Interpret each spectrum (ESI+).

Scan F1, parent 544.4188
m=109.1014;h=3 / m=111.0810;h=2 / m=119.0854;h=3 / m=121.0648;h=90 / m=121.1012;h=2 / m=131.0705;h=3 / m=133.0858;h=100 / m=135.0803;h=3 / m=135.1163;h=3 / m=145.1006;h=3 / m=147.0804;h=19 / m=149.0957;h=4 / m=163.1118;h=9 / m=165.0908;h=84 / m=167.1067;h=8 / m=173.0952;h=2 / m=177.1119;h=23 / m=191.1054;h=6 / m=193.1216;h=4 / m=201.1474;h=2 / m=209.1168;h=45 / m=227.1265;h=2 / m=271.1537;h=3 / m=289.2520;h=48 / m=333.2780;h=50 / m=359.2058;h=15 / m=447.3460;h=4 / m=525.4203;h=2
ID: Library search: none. No confident formula. Fragments with one fitting formula: 163.1118 C11H15O+, 133.0858 C6H13O3+, 121.0648 C8H9O+. Possible markers: 133.0858 (polyethylene glycol unit). Eluted at 390 s.

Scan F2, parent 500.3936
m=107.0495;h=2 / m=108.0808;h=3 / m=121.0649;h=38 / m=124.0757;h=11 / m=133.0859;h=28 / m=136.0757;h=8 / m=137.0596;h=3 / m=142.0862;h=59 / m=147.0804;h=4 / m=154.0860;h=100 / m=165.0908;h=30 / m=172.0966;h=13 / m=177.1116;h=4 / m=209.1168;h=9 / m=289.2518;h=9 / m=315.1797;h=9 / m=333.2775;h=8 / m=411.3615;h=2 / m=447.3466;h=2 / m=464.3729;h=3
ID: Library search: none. No confident formula. Fragments with one fitting formula: 172.0966 C8H14NO3+, 154.0860 C8H12NO2+, 142.0862 C7H12NO2+, 136.0757 C8H10NO+, 133.0859 C6H13O3+, 124.0757 C7H10NO+, 121.0649 C8H9O+. Possible markers: 133.0859 (polyethylene glycol unit). Eluted at 391 s.

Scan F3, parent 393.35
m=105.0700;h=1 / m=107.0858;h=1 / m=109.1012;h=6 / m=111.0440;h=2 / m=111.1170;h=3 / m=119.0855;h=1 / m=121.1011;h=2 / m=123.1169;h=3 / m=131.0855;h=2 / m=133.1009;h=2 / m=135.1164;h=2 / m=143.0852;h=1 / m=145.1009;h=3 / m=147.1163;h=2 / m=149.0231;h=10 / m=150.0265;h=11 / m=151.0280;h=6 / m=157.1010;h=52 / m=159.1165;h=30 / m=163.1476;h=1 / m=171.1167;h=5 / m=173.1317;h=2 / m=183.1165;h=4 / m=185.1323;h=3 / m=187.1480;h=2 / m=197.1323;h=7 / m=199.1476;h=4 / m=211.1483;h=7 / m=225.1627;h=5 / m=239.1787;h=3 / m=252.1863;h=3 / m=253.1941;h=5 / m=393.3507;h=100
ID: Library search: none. No confident formula. Fragments with one fitting formula: 171.1167 C13H15+, 159.1165 C12H15+, 157.1010 C12H13+, 145.1009 C11H13+, 123.1169 C9H15+, 111.1170 C8H15+, 109.1012 C8H13+. Eluted at 390 s.

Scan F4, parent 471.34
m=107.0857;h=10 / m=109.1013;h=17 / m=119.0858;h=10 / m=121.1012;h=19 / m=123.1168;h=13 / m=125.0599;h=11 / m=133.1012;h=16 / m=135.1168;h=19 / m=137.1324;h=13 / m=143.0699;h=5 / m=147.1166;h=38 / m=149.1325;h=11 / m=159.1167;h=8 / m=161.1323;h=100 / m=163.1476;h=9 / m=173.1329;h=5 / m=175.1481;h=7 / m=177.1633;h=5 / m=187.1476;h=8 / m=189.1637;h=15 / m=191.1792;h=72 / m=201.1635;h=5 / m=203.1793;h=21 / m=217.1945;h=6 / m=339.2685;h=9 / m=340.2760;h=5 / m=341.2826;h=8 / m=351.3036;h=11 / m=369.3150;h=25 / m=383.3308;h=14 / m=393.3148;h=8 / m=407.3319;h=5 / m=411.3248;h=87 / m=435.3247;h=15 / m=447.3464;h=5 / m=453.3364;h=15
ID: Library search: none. No confident formula. Fragments with one fitting formula: 173.1329 C13H17+, 163.1476 C12H19+, 161.1323 C12H17+, 159.1167 C12H15+, 149.1325 C11H17+, 147.1166 C11H15+, 137.1324 C10H17+, 135.1168 C10H15+, 133.1012 C10H13+, 125.0599 C7H9O2+, 123.1168 C9H15+, 119.0858 C9H11+, 109.1013 C8H13+, 107.0857 C8H11+. Eluted at 392 s.

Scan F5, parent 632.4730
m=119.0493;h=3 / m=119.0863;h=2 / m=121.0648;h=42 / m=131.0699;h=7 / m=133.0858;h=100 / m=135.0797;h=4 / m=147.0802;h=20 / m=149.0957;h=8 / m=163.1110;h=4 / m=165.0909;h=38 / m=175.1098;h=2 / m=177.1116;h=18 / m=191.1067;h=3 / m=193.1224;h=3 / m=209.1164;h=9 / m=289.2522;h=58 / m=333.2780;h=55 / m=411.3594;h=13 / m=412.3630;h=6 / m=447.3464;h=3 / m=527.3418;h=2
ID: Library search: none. No confident formula. Fragments with one fitting formula: 149.0957 C10H13O+, 133.0858 C6H13O3+, 121.0648 C8H9O+. Possible markers: 133.0858 (polyethylene glycol unit). Eluted at 390 s.

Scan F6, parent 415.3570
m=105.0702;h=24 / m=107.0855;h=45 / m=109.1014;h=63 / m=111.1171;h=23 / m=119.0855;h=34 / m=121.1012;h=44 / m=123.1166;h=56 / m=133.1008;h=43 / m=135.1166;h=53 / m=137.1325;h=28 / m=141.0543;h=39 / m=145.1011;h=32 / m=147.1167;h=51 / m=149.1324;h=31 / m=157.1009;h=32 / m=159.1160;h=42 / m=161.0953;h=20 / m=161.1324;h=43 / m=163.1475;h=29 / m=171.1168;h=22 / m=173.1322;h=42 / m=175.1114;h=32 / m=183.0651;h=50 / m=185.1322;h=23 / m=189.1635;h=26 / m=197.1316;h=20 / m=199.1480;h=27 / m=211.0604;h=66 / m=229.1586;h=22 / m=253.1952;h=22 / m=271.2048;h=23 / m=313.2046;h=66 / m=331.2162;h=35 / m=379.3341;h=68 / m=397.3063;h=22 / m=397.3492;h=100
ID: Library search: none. No confident formula. Fragments with one fitting formula: 173.1322 C13H17+, 171.1168 C13H15+, 163.1475 C12H19+, 161.1324 C12H17+, 159.1160 C12H15+, 157.1009 C12H13+, 149.1324 C11H17+, 147.1167 C11H15+, 145.1011 C11H13+, 141.0543 C7H9O3+, 137.1325 C10H17+, 135.1166 C10H15+, 133.1008 C10H13+, 123.1166 C9H15+, 119.0855 C9H11+, 111.1171 C8H15+, 109.1014 C8H13+, 107.0855 C8H11+, 105.0702 C8H9+. Eluted at 392 s.

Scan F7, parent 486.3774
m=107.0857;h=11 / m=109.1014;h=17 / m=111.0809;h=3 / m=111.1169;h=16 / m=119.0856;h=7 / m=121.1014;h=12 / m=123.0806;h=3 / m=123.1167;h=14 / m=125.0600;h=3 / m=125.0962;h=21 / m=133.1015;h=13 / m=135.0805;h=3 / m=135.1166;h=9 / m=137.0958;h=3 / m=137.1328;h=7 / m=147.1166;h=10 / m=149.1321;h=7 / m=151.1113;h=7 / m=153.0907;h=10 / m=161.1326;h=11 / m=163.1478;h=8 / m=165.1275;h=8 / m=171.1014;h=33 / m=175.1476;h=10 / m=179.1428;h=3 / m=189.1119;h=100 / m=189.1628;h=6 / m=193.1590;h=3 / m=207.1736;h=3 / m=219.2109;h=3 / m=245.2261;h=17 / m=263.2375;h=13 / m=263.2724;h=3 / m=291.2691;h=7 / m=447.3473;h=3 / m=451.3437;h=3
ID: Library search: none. No confident formula. Fragments with one fitting formula: 171.1014 C9H15O3+, 165.1275 C11H17O+, 163.1478 C12H19+, 161.1326 C12H17+, 149.1321 C11H17+, 147.1166 C11H15+, 137.1328 C10H17+, 135.1166 C10H15+, 133.1015 C10H13+, 125.0962 C8H13O+, 123.1167 C9H15+, 119.0856 C9H11+, 111.1169 C8H15+, 109.1014 C8H13+, 107.0857 C8H11+. Eluted at 393 s.

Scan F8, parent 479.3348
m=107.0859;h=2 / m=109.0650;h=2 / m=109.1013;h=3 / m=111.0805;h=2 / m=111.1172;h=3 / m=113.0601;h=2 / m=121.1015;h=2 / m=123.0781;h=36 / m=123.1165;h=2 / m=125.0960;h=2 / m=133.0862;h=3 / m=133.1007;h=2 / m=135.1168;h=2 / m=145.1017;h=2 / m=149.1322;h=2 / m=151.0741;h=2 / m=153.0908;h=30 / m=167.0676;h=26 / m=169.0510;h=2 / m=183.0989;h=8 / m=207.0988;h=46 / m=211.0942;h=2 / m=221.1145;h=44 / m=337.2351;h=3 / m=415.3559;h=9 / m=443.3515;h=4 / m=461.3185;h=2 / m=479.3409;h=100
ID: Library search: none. No confident formula. Fragments with one fitting formula: 133.0862 C6H13O3+, 111.1172 C8H15+, 109.1013 C8H13+. Eluted at 391 s.

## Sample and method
The study covers: Homo sapiens, Felis catus
Instrument: qExactive
Preparation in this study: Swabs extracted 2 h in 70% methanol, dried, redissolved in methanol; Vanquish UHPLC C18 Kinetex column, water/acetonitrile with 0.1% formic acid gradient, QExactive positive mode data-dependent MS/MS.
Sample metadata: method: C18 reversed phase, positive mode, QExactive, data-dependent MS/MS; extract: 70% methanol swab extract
Dataset: Fermentation Festival Samples GNPS
